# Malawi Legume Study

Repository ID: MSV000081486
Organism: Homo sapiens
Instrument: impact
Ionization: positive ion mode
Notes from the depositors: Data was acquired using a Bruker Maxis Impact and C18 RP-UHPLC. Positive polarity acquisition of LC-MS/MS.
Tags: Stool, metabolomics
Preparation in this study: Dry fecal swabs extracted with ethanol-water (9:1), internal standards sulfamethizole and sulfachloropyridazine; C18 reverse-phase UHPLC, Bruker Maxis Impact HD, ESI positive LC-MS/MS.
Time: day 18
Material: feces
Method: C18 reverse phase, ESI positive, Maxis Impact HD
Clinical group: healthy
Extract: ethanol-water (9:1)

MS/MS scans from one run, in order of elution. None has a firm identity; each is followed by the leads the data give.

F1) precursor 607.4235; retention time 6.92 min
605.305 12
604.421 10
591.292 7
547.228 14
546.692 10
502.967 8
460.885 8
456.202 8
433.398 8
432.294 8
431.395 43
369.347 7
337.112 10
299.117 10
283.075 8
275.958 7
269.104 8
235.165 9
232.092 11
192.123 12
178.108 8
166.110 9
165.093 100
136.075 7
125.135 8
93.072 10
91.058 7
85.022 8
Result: Ion formula probably C35H59O8+. A better scan would help confirm this. Much of the strong signal is not assigned to this ion.

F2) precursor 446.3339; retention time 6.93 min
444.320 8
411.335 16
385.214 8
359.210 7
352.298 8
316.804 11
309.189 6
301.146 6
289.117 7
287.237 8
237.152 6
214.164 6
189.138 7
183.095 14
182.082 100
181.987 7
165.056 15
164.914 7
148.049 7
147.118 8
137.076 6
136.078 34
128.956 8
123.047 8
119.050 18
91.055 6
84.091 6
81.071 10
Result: Fragments with one fitting formula: 91.055 C7H7+, 81.071 C6H9+. Formula: undetermined. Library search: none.

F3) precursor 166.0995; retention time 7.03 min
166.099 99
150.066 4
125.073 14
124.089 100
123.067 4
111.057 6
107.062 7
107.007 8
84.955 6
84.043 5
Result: Mass differences fit C2H2O to 124.089. Fragments with one fitting formula: 111.057 C5H7N2O+. Formula: undetermined. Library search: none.

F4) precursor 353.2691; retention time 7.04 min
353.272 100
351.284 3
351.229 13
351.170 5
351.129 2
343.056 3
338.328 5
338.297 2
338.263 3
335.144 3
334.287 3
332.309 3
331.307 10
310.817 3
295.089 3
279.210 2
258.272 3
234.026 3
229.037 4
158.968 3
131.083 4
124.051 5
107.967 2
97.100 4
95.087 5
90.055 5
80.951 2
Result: Ion formula probably C21H37O4+. A better scan would help confirm this.

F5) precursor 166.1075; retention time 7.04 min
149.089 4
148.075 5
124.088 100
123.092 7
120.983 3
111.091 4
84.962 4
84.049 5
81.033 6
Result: Fragments with one fitting formula: 123.092 C7H11N2+. Candidate ion formulas, none certain: C7H12N5+, score 0.28. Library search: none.

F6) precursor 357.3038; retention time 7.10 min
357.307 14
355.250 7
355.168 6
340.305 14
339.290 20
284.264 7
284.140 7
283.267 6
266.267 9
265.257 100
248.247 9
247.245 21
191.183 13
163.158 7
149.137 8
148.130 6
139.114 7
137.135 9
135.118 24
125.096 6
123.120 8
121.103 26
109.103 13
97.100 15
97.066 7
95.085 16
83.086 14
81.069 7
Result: Fragments with one fitting formula: 97.066 C6H9O+, 95.085 C7H11+, 83.086 C6H11+. Formula: undetermined. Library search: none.

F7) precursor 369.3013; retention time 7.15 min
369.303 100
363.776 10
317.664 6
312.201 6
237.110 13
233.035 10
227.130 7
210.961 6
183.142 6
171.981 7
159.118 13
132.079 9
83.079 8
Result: Ion formula probably C22H41O4+. A better scan would help confirm this.

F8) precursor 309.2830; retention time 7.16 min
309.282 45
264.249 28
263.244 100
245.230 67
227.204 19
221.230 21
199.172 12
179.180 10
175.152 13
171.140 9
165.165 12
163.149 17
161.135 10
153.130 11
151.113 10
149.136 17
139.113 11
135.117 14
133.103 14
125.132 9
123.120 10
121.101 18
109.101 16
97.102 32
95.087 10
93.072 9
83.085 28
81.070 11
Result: Fragments with one fitting formula: 109.101 C8H13+, 97.102 C7H13+, 83.085 C6H11+, 81.070 C6H9+. Formula: undetermined. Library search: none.

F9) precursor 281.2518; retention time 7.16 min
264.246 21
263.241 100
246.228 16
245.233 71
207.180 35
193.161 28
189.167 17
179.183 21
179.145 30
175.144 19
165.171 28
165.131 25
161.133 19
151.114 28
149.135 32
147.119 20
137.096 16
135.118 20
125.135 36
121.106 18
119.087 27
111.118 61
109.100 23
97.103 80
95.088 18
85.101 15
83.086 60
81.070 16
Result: Mass differences fit H2O to 263.241. Fragments with one fitting formula: 81.070 C6H9+. Formula: undetermined. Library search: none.

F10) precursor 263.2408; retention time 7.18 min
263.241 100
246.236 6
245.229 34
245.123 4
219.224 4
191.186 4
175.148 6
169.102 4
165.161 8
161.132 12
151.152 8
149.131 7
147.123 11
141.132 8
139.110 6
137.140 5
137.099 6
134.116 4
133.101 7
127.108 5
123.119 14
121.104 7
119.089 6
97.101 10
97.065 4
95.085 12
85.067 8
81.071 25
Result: Mass differences fit H2O to 245.229. Formula: undetermined. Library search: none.

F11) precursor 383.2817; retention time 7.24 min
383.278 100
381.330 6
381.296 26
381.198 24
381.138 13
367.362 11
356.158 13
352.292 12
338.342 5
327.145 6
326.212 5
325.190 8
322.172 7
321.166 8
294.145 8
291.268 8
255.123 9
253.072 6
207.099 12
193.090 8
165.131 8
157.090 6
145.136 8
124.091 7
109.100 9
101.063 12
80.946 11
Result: Ion formula probably C22H39O5+. A better scan would help confirm this. Much of the strong signal is not assigned to this ion.

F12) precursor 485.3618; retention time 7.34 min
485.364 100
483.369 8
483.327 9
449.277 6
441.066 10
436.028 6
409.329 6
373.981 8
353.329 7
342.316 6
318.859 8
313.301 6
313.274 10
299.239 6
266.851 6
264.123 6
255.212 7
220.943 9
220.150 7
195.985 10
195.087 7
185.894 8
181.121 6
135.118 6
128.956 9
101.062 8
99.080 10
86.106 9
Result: Ion formula probably C31H49O4+. A better scan would help confirm this.

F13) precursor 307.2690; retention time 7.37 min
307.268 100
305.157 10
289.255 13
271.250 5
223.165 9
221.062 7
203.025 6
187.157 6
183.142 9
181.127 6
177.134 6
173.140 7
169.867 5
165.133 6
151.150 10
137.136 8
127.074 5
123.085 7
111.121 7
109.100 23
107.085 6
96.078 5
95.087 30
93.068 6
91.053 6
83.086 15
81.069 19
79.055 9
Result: Fragments with one fitting formula: 95.087 C7H11+, 83.086 C6H11+, 81.069 C6H9+, 79.055 C6H7+. Candidate ion formulas, none certain: C14H35N4O3+, score 0.21. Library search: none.

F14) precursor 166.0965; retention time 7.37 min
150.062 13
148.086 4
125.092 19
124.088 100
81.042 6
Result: Candidate ion formulas, none certain: C8H12N3O+, score 0.09. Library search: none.

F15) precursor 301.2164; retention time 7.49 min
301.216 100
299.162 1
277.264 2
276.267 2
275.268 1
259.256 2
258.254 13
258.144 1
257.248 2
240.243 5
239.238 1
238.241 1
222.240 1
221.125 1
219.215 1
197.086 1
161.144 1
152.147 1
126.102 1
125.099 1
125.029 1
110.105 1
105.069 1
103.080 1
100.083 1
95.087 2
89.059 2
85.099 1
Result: Ion formula probably C20H29O2+.

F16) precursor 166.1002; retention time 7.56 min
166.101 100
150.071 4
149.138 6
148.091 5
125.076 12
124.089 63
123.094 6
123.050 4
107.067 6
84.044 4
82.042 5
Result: Mass differences fit C2H2O to 124.089. Formula: undetermined. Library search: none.

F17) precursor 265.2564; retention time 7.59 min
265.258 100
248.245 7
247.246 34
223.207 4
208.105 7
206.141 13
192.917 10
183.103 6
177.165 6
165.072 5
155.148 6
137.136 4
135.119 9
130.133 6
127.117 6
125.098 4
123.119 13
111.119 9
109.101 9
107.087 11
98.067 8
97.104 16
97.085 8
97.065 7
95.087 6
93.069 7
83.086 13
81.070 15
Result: Mass differences fit H2O to 247.246. Formula: undetermined. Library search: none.

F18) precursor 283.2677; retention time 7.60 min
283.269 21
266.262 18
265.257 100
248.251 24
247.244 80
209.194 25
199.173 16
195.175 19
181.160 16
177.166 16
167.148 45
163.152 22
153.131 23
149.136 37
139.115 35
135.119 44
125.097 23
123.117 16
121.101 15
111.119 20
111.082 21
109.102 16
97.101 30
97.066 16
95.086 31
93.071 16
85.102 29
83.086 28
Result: Mass differences fit H2O to 265.257. Fragments with one fitting formula: 83.086 C6H11+. Formula: undetermined. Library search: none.

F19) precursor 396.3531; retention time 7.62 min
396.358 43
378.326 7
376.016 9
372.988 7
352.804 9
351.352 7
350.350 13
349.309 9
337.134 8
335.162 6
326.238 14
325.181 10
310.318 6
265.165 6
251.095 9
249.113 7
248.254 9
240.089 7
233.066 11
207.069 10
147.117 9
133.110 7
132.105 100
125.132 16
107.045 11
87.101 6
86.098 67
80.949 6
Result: Fragments with one fitting formula: 147.117 C11H15+, 125.132 C9H17+, 86.098 C5H12N+. Formula: undetermined. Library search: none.
